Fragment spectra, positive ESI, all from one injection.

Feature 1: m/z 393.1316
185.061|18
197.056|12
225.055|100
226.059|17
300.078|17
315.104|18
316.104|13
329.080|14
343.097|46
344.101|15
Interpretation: Tentative composition C23H21O6+. This scan alone may not settle the call. Retention 719 s.

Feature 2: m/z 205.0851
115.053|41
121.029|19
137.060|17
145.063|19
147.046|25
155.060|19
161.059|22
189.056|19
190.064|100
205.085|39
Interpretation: Tentative composition C12H13O3+. This scan alone may not settle the call. Retention 725 s.

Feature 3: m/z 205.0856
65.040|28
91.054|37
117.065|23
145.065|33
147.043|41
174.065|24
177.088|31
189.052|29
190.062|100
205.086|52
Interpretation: Tentative composition C12H13O3+. This scan alone may not settle the call. Retention 725 s.

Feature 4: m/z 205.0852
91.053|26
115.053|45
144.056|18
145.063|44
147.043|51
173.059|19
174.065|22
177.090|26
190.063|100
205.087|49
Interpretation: C12H13O3+; most likely C12H12O3 as [M+H]+. No structure assigned. Confidence 0.95. Retention 727 s.
Peak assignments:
- 205.087 C12H13O3+ precursor
- 177.090 C11H13O2+ loss of CO
- 173.059 C11H9O2+ loss of CH4O
- 147.043 C9H7O2+ loss of C3H6O
- 145.063 C10H9O+ loss of C2H4O2
- 144.056 C10H8O+•
- 115.053 C9H7+ loss of C3H6O3
- 91.053 C7H7+ loss of C5H6O3
Chance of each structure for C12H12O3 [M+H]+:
- 19% 6,8-dimethoxynaphthalen-1-ol, COc1cc(OC)c2c(O)cccc2c1
- 81% other

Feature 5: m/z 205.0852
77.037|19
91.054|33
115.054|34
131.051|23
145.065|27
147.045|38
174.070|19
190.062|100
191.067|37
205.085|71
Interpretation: The ion is C12H13O3+. This scan alone may not settle the call. Confidence 0.97. Retention 727 s.
Peak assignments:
- 205.085 C12H13O3+ precursor
- 190.062 C11H10O3+•
- 145.065 C10H9O+ loss of C2H4O2
- 115.054 C9H7+ loss of C3H6O3
- 91.054 C7H7+ loss of C5H6O3
- 77.037 C6H5+ loss of C6H8O3

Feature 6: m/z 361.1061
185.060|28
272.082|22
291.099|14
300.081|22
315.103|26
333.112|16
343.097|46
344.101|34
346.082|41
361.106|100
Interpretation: The ion is C22H17O5+. Retention 729 s.

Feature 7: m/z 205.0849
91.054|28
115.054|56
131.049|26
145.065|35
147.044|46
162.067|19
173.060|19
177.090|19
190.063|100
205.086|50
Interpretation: C12H13O3+; most likely C12H12O3 as [M+H]+. No structure assigned. Confidence 0.97. Retention 729 s.
Peak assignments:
- 205.086 C12H13O3+ precursor
- 177.090 C11H13O2+ loss of CO
- 173.060 C11H9O2+ loss of CH4O
- 162.067 C10H10O2+•
- 147.044 C9H7O2+ loss of C3H6O
- 145.065 C10H9O+ loss of C2H4O2
- 131.049 C9H7O+ loss of C3H6O2
- 115.054 C9H7+ loss of C3H6O3
- 91.054 C7H7+ loss of C5H6O3
Chance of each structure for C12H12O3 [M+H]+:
- 20% 6,8-dimethoxynaphthalen-1-ol, COc1cc(OC)c2c(O)cccc2c1
- 80% other

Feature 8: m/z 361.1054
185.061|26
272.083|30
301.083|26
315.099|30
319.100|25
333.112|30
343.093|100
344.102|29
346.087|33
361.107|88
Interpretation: The ion is C22H17O5+. Retention 729 s.

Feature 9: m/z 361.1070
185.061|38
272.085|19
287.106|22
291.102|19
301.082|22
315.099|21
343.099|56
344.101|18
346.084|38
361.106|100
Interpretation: The ion is C22H17O5+. This scan alone may not settle the call. Retention 730 s.

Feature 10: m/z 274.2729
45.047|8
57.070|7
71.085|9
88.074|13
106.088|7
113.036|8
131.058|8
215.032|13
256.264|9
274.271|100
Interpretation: C16H36NO2+; most likely C16H35NO2 as [M+H]+. No structure assigned. Retention 731 s.

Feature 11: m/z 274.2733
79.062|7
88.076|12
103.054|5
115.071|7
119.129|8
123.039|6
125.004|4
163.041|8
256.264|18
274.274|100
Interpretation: The ion is C16H36NO2+. Retention 731 s.

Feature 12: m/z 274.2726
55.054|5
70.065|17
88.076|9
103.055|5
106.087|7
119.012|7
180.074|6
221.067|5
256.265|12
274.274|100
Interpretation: Tentatively Lauryldiethanolamine, CCCCCCCCCCCCN(CCO)CCO or a related isomer (C16H35NO2, [M+H]+). Retention 732 s.

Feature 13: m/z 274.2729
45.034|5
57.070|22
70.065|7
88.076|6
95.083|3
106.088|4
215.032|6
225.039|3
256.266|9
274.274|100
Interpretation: Tentatively Lauryldiethanolamine, CCCCCCCCCCCCN(CCO)CCO or a related isomer (C16H35NO2, [M+H]+). Retention 732 s.

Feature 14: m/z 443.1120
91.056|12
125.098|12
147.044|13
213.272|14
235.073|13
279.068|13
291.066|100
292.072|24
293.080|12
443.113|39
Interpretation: Formula: undetermined. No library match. Retention 734 s.

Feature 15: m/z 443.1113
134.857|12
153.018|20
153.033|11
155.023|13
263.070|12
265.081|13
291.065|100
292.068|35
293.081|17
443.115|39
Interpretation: Formula: undetermined. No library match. Retention 735 s.

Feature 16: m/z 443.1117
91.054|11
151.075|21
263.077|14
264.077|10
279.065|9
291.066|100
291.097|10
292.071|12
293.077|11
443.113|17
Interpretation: Fragments with one fitting formula: 91.054 C7H7+. Formula: undetermined. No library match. Retention 735 s.

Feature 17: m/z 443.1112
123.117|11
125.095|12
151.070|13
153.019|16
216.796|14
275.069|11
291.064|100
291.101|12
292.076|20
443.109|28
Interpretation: Formula: undetermined. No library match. Retention 736 s.

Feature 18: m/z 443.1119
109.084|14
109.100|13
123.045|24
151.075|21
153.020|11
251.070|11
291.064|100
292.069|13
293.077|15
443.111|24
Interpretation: Fragments with one fitting formula: 109.100 C8H13+. Formula: undetermined. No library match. Retention 737 s.

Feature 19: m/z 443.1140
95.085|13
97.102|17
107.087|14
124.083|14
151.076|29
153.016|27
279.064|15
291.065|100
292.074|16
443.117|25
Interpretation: Fragments with one fitting formula: 95.085 C7H11+. Formula: undetermined. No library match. Retention 739 s.

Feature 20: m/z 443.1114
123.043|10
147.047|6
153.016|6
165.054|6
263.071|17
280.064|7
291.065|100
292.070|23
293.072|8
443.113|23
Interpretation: Formula: undetermined. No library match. Retention 742 s.

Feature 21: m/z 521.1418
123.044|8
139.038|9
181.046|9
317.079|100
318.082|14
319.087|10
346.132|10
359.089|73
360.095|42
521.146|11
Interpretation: Neutral losses: C6H10O5 to 359.089. Fragments with one fitting formula: 123.044 C7H7O2+. Formula: undetermined. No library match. Retention 749 s.

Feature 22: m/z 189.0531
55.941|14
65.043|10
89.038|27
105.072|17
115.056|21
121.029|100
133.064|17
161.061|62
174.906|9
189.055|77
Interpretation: Tentative composition C11H9O3+. This scan alone may not settle the call. Retention 754 s.

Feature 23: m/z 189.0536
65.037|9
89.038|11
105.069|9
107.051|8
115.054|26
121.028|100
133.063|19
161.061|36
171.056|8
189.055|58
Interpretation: Tentatively Plumbagin, CC1=CC(=O)c2c(O)cccc2C1=O or a related isomer (C11H8O3, [M+H]+). This scan alone may not settle the call. Confidence 0.50. Retention 755 s.
Peak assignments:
- 189.055 C11H9O3+ precursor
- 133.063 C9H9O+ loss of C2O2
- 121.028 C7H5O2+ loss of C4H4O
- 115.054 C9H7+ loss of C2H2O3
- 105.069 C8H9+ loss of C3O3
- 89.038 C7H5+ loss of C4H4O3
Chance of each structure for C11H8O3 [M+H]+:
- 30% Plumbagin, CC1=CC(=O)c2c(O)cccc2C1=O
- 6% Isoplumbagin, CC1=CC(=O)c2cccc(O)c2C1=O
- 64% other

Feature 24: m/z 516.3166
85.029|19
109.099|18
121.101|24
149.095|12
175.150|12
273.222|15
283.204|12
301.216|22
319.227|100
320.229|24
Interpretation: The ion is C26H46NO9+. This scan alone may not settle the call. Confidence 0.95. Retention 758 s.
Peak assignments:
- 319.227 C23H29N+•
- 283.204 C20H27O+
- 149.095 C10H13O+
- 121.101 C9H13+
- 85.029 C4H5O2+

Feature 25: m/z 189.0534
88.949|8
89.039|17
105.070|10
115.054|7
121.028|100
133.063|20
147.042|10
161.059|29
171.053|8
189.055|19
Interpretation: The ion is C11H9O3+. This scan alone may not settle the call. Confidence 0.91. Retention 768 s.
Peak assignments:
- 189.055 C11H9O3+ precursor
- 161.059 C10H9O2+ loss of CO
- 121.028 C7H5O2+ loss of C4H4O
- 115.054 C9H7+ loss of C2H2O3
- 105.070 C8H9+ loss of C3O3
- 89.039 C7H5+ loss of C4H4O3

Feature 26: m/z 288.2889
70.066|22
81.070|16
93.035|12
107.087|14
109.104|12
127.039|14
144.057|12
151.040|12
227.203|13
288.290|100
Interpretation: Tentative composition C17H38NO2+. Retention 772 s.

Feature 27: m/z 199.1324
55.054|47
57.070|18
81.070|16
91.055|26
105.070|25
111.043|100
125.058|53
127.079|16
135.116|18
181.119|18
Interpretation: C11H19O3+; most likely C11H18O3 as [M+H]+. No structure assigned. This scan alone may not settle the call. Confidence 0.84. Retention 780 s.
Peak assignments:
- 135.116 C10H15+ loss of CH2O2 + H2O
- 125.058 C7H9O2+ loss of C4H10O
- 111.043 C6H7O2+ loss of C5H12O
- 105.070 C8H9+ loss of C3H10O3
- 91.055 C7H7+ loss of C4H12O3
- 81.070 C6H9+ loss of C5H10O3
- 57.070 C4H9+ loss of C7H10O3
- 55.054 C4H7+ loss of C7H12O3

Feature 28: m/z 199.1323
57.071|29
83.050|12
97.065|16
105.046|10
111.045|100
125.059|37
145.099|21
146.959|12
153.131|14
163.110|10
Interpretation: Tentative composition C11H19O3+. Retention 781 s.

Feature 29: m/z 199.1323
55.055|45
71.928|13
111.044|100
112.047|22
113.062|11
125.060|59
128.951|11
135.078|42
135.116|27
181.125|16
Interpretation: The ion is C11H19O3+. This scan alone may not settle the call. Confidence 0.96. Retention 781 s.
Peak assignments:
- 135.116 C10H15+ loss of CH2O2 + H2O
- 125.060 C7H9O2+ loss of C4H10O
- 111.044 C6H7O2+ loss of C5H12O
- 55.055 C4H7+ loss of C7H12O3

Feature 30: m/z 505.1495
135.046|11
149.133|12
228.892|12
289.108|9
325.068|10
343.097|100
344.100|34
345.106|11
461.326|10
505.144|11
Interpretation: Neutral losses: C6H10O5 to 343.097. Formula: undetermined. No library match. Retention 783 s.

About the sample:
Species: Nepenthes x ventrata
Acquired on: Bruker Daltonics maXis series
Preparation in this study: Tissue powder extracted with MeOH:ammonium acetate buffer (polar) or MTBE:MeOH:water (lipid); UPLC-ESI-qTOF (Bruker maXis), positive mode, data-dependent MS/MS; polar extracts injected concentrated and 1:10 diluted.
Material: leaf blade
Time: 72 h
Method: concentrated injection, positive mode
Treatment: untreated (no prey)
Extract: polar (methanol buffer)
Data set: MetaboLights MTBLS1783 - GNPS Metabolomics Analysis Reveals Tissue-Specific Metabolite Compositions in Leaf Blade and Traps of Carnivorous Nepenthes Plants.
